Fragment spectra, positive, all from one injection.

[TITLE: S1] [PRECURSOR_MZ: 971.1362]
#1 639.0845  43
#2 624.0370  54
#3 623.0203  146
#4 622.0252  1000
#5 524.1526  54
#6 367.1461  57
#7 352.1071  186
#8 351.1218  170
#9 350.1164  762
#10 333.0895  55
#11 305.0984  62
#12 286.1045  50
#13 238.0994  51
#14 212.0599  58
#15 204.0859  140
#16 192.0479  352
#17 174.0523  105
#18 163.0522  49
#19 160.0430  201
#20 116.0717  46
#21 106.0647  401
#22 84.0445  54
Low-mass fragments fit 106.0647 C7H8N+, 84.0445 C4H6NO+. Eluted at 184 s.

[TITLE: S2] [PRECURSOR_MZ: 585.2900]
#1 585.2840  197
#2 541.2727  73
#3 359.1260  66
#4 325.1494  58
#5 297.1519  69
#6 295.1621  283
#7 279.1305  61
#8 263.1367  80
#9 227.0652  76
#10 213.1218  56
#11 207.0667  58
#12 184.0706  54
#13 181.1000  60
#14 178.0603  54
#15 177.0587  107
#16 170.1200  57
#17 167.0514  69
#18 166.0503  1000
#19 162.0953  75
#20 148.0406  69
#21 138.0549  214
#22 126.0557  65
Low-mass fragments fit 126.0557 C6H8NO2+. Eluted at 239 s.

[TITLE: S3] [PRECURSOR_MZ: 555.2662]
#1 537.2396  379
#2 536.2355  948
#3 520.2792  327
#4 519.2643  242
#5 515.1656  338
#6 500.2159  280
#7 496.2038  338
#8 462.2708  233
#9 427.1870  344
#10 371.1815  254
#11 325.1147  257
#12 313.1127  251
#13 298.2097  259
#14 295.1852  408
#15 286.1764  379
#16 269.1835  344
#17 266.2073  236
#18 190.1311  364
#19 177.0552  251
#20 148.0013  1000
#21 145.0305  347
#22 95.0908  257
No annotation. Eluted at 273 s.

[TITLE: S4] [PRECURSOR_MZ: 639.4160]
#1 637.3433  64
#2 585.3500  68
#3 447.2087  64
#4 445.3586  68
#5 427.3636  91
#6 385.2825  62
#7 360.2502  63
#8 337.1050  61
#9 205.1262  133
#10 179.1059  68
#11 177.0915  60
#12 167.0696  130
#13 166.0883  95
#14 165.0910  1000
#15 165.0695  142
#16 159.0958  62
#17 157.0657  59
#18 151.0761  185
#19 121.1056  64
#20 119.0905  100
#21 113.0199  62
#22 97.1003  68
Low-mass fragments fit 151.0761 C9H11O2+, 97.1003 C7H13+. Eluted at 365 s.

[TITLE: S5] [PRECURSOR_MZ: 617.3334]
#1 423.2877  130 <C28H39O3+>
#2 327.2322  107 <C22H31O2+>
#3 291.0872  251 <C15H15O6+>
#4 273.0737  155 <C15H13O5+>
#5 247.0967  521 <C14H15O4+>
#6 245.0794  116 <C14H13O4+>
#7 219.0914  173
#8 217.1230  118 <C14H17O2+>
#9 217.0869  579 <C13H13O3+>
#10 217.0323  118
#11 205.1257  193
#12 192.1111  149
#13 191.1072  874 <C12H15O2+>
#14 189.1647  113 <C14H21+>
#15 189.0943  160
#16 177.0943  225
#17 175.0747  847 <C11H11O2+>
#18 165.0877  128
#19 152.0774  175
#20 151.0750  1000 <C9H11O2+>
#21 123.0438  128 <C7H7O2+>
#22 119.0848  106 <C9H11+>
Ion formula probably C34H49O10+. Confidence 0.75. Eluted at 396 s.

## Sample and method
Source: Mus musculus
MS platform: maXis
Preparation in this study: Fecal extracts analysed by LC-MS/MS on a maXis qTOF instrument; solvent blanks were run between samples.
This injection: treatment: antibiotics (ampicillin, vancomycin, neomycin, metronidazole) and bile acid gavage; method: maXis qTOF, LC-MS/MS; time: week 1; material: feces
Data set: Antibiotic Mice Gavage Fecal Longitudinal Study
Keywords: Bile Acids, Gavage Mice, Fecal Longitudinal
